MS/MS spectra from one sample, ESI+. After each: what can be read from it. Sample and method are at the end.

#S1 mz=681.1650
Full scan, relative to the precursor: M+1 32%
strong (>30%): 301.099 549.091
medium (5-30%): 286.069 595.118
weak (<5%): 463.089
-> Ion formula probably C30H33O18+. A better scan would help confirm this. tR 49.2 min. Collision energy 35.

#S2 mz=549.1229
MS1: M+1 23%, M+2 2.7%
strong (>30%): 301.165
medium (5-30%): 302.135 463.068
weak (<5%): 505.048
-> Composition C25H25O14+; not identified further. A better scan would help confirm this. tR 51.0 min. Collision energy 35.

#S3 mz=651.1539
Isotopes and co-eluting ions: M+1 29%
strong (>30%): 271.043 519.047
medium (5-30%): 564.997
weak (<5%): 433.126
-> Composition C29H31O17+; not identified further. A better scan would help confirm this. tR 48.4 min. Collision energy 35.

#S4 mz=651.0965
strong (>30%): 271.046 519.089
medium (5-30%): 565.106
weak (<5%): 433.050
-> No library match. No formula scored well. The spectrum may be mixed. tR 48.7 min. Collision energy 35.

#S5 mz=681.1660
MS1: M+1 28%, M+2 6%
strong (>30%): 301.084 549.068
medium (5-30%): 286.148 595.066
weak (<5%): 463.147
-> Composition C30H33O18+; not identified further. A better scan would help confirm this. tR 51.0 min. Collision energy 35.

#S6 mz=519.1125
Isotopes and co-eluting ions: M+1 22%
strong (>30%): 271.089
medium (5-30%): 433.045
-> Composition C24H23O13+; not identified further. A better scan would help confirm this. Much of the strong signal is not assigned to this ion. tR 50.8 min. Collision energy 35.

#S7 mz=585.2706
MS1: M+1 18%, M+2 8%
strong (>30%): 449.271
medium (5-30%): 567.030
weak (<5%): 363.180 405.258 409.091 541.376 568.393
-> Ion formula probably C33H37N4O6+. tR 47.9 min. Collision energy 35.
Peak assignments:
405.258: C31H33+
449.271: C30H33N4+

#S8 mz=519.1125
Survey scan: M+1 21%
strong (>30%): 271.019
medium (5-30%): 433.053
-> Composition C24H23O13+; not identified further. A better scan would help confirm this. Much of the strong signal is not assigned to this ion. tR 50.3 min. Collision energy 35.

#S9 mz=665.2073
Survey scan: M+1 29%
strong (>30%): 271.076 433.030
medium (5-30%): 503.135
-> Ion formula probably C31H37O16+. A better scan would help confirm this. tR 49.9 min. Collision energy 35.
Peak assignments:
271.076: C19H11O2+
503.135: C28H23O9+

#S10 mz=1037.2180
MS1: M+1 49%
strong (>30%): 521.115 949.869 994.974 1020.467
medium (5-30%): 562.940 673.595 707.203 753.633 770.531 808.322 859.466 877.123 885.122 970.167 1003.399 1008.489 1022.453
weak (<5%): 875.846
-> Composition C48H45O26+; not identified further. Another ion of the same compound would help confirm this. Much of the strong signal is not assigned to this ion. tR 50.5 min. Collision energy 35.

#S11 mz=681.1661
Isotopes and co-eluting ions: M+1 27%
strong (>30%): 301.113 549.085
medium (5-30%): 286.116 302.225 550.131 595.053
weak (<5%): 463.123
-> Ion C30H33O18+, likely [M+H]+ of C30H32O18; structure open. A better scan would help confirm this. tR 48.7 min. Collision energy 35.
Peak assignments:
301.113: C10H21O10+
463.123: C22H23O11+
550.131: C25H26O14+•

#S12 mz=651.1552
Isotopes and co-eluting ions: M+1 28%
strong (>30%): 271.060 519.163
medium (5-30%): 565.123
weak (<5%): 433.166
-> Ion C29H31O17+, likely [M+H]+ of C29H30O17; structure open. A better scan would help confirm this. tR 50.1 min. Collision energy 35.
Peak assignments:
271.060: C15H11O5+
433.166: C26H25O6+

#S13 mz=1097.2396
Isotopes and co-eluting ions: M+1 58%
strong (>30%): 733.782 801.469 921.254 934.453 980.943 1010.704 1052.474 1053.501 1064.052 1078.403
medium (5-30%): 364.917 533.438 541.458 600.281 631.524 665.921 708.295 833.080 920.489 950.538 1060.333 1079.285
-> Ion formula probably C50H49O28+. Another ion of the same compound would help confirm this. Much of the strong signal is not assigned to this ion. tR 51.1 min. Collision energy 35.

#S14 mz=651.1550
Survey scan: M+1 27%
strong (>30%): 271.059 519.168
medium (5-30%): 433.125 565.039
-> Composition C29H31O17+; not identified further. A better scan would help confirm this. tR 50.8 min. Collision energy 35.
Peak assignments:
271.059: C15H11O5+

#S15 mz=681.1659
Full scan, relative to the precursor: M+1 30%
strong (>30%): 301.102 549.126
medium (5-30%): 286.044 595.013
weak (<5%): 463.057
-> Ion C30H33O18+, likely [M+H]+ of C30H32O18; structure open. A better scan would help confirm this. tR 50.4 min. Collision energy 35.
Peak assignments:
301.102: C24H13+
463.057: C13H19O18+
549.126: C25H25O14+

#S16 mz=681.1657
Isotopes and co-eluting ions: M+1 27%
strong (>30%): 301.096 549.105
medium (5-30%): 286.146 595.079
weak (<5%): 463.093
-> Composition C30H33O18+; not identified further. A better scan would help confirm this. Much of the strong signal is not assigned to this ion. tR 49.8 min. Collision energy 35.

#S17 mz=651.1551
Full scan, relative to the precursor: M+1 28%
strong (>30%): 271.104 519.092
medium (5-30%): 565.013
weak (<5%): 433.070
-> Ion C29H31O17+, likely [M+H]+ of C29H30O17; structure open. A better scan would help confirm this. tR 51.3 min. Collision energy 35.
Peak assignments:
271.104: C9H19O9+
519.092: C27H19O11+

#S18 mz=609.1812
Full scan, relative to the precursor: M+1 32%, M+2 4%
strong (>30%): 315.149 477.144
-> Ion formula probably C28H33O15+. A better scan would help confirm this. Much of the strong signal is not assigned to this ion. tR 50.3 min. Collision energy 35.

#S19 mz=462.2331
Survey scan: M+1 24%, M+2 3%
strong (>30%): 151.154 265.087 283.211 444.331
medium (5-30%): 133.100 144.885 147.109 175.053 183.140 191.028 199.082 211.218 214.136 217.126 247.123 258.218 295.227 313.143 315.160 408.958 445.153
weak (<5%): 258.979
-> Ion formula probably C21H36NO10+. A better scan would help confirm this. Much of the strong signal is not assigned to this ion. tR 50.2 min. Collision energy 35.

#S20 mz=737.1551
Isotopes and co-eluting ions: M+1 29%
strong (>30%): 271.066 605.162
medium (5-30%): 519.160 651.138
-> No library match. Candidate ion formulas, none certain: C26H34N4O19P+ 0.09. tR 50.2 min. Collision energy 35.

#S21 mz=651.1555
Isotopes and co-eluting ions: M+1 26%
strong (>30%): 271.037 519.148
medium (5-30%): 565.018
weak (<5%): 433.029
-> Composition C29H31O17+; not identified further. A better scan would help confirm this. tR 49.0 min. Collision energy 35.

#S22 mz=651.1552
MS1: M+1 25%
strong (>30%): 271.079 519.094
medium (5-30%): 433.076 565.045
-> Composition C29H31O17+; not identified further. A better scan would help confirm this. tR 49.6 min. Collision energy 35.

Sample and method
Listed for the study as a whole: Petroselinum crispum, blank sample
MS platform: LTQ-FT (Thermo Fisher Scientific)
Run details: organism: Petroselinum crispum; treatment: greenhouse grown, 34S labeled; cultivar: Paramount; tissue: shoot
Study: LC-MS analysis of parsley
